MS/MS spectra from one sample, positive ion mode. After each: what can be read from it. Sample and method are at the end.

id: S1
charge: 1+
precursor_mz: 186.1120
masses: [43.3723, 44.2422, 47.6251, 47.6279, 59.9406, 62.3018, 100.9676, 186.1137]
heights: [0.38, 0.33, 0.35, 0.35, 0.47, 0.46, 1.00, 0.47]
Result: Ion formula C9H16NO3+; adduct and structure open. A better scan would help confirm this. Some main peaks are unassigned, so the spectrum may be mixed. The spectrum may be mixed. Elutes at 365 s. Collision energy 50.

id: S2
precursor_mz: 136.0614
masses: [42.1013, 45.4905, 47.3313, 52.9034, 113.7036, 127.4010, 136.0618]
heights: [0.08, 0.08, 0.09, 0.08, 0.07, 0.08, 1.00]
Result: Ion formula C5H6N5+; adduct and structure open. A better scan would help confirm this. Elutes at 365 s. Collision energy 50.

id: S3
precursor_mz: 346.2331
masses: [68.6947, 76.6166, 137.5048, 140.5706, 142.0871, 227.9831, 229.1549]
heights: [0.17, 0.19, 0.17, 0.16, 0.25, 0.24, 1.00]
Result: Ion formula C16H32N3O5+; adduct and structure open. Confidence 0.98. Elutes at 366 s. Collision energy 50.
Chance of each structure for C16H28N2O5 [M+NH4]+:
CC(C)C(NC(=O)C1CCCN(C(=O)OC(C)(C)C)C1)C(=O)O 0.13
none of these 0.87
Fragment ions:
229.1549 C11H21N2O3+
142.0871 C7H12NO2+

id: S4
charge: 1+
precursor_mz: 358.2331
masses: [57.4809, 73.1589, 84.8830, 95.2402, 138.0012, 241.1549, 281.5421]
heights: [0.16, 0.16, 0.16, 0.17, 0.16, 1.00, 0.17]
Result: Best ion formula, uncertain: C17H32N3O5+. A better scan would help confirm this. Confidence 0.87. Elutes at 366 s. Collision energy 50.
Fragment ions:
241.1549 C12H21N2O3+

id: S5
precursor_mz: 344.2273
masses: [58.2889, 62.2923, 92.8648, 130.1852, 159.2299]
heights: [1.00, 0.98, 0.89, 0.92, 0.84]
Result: Best ion formula, uncertain: C14H34NO8+. A better scan would help confirm this. Some main peaks are unassigned, so the spectrum may be mixed. Elutes at 366 s. Collision energy 50.

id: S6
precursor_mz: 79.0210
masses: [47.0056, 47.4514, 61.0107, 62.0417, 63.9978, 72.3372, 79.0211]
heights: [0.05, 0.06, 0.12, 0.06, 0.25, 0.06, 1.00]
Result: [M+H]+ of C2H6OS; a weak lead is Dimethyl sulfoxide, C[S+](C)[O-] or something close to it. Confidence 0.64. Elutes at 367 s. Collision energy 50.
Chance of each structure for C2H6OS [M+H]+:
Dimethyl sulfoxide, C[S+](C)[O-] 0.48
2-Mercaptoethanol, OCCS 0.10
none of these 0.42
Fragment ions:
79.0211 C2H7OS+ (precursor)
61.0107 C2H5S+ (loss of H2O)

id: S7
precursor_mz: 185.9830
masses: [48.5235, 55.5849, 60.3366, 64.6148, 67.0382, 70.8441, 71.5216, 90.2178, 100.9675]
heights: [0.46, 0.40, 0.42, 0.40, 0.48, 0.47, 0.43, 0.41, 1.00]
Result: Likely inorganic or metal-containing ion. A better scan would help confirm this. Confidence 0.78. Elutes at 367 s. Collision energy 50.

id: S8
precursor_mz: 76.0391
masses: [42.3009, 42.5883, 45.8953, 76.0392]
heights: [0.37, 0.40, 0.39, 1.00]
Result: Ion formula C2H6NO2+; adduct and structure open. A better scan would help confirm this. Some main peaks are unassigned, so the spectrum may be mixed. Elutes at 367 s. Collision energy 50.

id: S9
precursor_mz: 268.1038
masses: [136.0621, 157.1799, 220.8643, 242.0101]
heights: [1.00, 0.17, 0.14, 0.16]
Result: Best ion formula, uncertain: C10H14N5O4+. Confidence 0.73. Elutes at 367 s. Collision energy 50.
Chance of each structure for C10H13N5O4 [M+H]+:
2-(hydroxymethyl)-5-(2-imino-1H-purin-9-yl)oxolane-3,4-diol, N=c1nc2c(c[nH]1)ncn2C1OC(CO)C(O)C1O 0.15
Adenosine, Nc1ncnc2c1ncn2C1OC(CO)C(O)C1O 0.04
2-(6-aminopurin-9-yl)oxane-3,4,5-triol, Nc1ncnc2c1ncn2C1OCC(O)C(O)C1O 0.04
none of these 0.77
Fragment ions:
136.0621 C5H6N5+

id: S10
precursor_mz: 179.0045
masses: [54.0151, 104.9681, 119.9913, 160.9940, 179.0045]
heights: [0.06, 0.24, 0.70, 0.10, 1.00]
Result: Likely inorganic or metal-containing ion. A better scan would help confirm this. Confidence 0.78. Elutes at 367 s. Collision energy 50.

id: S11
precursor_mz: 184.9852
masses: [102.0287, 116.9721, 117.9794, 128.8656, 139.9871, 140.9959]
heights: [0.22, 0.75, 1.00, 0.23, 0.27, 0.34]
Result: Likely inorganic or metal-containing ion. Confidence 0.80. Elutes at 367 s. Collision energy 50.

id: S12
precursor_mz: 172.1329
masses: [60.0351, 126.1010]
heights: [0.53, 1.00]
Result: Ion formula C9H18NO2+; adduct and structure open. A better scan would help confirm this. Some main peaks are unassigned, so the spectrum may be mixed. Elutes at 368 s. Collision energy 50.

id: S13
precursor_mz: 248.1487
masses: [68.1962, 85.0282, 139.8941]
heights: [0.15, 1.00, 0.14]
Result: Ion formula C11H22NO5+; adduct and structure open. A better scan would help confirm this. Confidence 0.97. Elutes at 368 s. Collision energy 50.
Fragment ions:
85.0282 C4H5O2+

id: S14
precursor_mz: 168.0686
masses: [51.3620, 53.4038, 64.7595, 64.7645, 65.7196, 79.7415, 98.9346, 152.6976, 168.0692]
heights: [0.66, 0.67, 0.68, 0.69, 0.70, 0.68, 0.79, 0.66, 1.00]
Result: Best ion formula, uncertain: C5H14NO3S+. A better scan would help confirm this. Some main peaks are unassigned, so the spectrum may be mixed. Elutes at 368 s. Collision energy 50.

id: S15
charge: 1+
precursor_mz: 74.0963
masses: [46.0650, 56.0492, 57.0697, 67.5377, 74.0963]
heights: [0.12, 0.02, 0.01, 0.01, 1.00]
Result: Ion formula C4H12N+; adduct and structure open. Likely class: Organonitrogen compounds. Possibly formed in the source. Confidence 1.00. Elutes at 368 s. Collision energy 50.
Fragment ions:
74.0963 C4H12N+ (precursor)
57.0697 C4H9+ (loss of NH3)
46.0650 C2H8N+ (loss of C2H4)

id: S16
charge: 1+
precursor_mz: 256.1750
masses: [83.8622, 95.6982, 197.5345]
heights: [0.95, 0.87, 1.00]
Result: Ion formula C10H26NO6+; adduct and structure open. Another ion of the same compound would help confirm this. Some main peaks are unassigned, so the spectrum may be mixed. Elutes at 368 s. Collision energy 50.

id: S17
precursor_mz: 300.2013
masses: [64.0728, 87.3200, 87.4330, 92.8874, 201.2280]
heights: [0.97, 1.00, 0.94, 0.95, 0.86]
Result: Best ion formula, uncertain: C12H30NO7+. A better scan would help confirm this. Some main peaks are unassigned, so the spectrum may be mixed. Elutes at 368 s. Collision energy 50.

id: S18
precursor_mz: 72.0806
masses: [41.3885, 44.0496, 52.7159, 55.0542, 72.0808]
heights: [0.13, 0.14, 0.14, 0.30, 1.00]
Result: C4H10N+; most likely C4H9N as [M+H]+. No structure assigned. Confidence 0.88. Elutes at 369 s. Collision energy 50.
Chance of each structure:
Pyrrolidine, C1CCNC1 as [M+H]+ 0.22
1-aminobutan-2-ol, CCC(O)CN as [M+H-H2O]+ 0.03
none of these 0.75
Fragment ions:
72.0808 C4H10N+ (precursor)
55.0542 C4H7+ (loss of NH3)
44.0496 C2H6N+ (loss of C2H4)

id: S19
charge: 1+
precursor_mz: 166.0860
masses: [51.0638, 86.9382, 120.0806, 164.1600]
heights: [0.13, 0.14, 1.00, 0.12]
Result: C9H12NO2+; most likely C9H11NO2 as [M+H]+. No structure assigned. Confidence 0.84. Elutes at 369 s. Collision energy 50.
Chance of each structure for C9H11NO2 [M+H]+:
Phenylalanine, NC(Cc1ccccc1)C(=O)O 0.14
none of these 0.86
Fragment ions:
120.0806 C8H10N+ (loss of CH2O2)

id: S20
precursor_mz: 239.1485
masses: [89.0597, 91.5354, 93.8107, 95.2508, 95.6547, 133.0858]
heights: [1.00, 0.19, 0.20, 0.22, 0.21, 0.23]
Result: Ion formula C10H23O6+; adduct and structure open. A better scan would help confirm this. Confidence 0.96. Elutes at 369 s. Collision energy 50.
Chance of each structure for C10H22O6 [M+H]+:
pentaethylene glycol, OCCOCCOCCOCCOCCO 0.32
none of these 0.68
Fragment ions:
133.0858 C6H13O3+
89.0597 C4H9O2+

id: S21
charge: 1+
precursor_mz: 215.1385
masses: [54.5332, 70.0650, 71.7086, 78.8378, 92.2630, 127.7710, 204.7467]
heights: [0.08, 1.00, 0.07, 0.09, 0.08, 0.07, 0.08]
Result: C10H19N2O3+; most likely C10H18N2O3 as [M+H]+. No structure assigned. A better scan would help confirm this. Confidence 0.72. Elutes at 369 s. Collision energy 50.
Fragment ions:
70.0650 C4H8N+

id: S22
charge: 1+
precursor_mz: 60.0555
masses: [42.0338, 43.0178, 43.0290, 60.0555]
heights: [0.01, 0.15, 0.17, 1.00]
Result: [M+H]+ of CH5N3, probably Guanidine, N=C(N)N. Confidence 0.79. Elutes at 369 s. Collision energy 50.
Chance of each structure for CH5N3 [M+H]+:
Guanidine, N=C(N)N 0.79
none of these 0.21

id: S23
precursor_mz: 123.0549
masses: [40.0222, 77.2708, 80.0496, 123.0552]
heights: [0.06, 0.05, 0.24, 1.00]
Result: C6H7N2O+; most likely C6H6N2O as [M+H]+. No structure assigned. A better scan would help confirm this. Confidence 0.82. Elutes at 370 s. Collision energy 50.
Chance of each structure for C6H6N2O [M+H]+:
Nicotinamide, NC(=O)c1cccnc1 0.39
Isonicotinamide, NC(=O)c1ccncc1 0.07
4H-pyrrolo[1,2-e][1,2,5]oxadiazine, C1=NOc2cccn2C1 0.06
none of these 0.48
Fragment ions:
123.0552 C6H7N2O+ (precursor)
80.0496 C5H6N+ (loss of HNCO)

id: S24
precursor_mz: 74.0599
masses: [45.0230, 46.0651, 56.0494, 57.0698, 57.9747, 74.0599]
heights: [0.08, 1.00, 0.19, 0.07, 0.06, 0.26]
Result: C3H8NO+; most likely C3H7NO as [M+H]+. No structure assigned. Confidence 0.97. The spectrum may be mixed. Elutes at 370 s. Collision energy 50.
Chance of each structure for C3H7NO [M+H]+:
Dimethylformamide, CN(C)C=O 0.49
N-Methylacetamide, CNC(C)=O 0.11
none of these 0.40
Fragment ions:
74.0599 C3H8NO+ (precursor)
56.0494 C3H6N+ (loss of H2O)
46.0651 C2H8N+ (loss of CO)

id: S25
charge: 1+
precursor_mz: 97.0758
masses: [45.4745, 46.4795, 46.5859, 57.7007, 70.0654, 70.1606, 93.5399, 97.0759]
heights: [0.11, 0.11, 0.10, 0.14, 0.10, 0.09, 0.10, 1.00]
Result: Ion formula C5H9N2+; adduct and structure open. A better scan would help confirm this. Elutes at 370 s. Collision energy 50.

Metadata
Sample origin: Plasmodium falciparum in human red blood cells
Mass spectrometer: Thermo Orbitrap Exploris 240
Material: red blood cells
Time: 8 h
Health: infected
Treatment: vehicle (DMSO)
Strain: PfD7-GFP
Sample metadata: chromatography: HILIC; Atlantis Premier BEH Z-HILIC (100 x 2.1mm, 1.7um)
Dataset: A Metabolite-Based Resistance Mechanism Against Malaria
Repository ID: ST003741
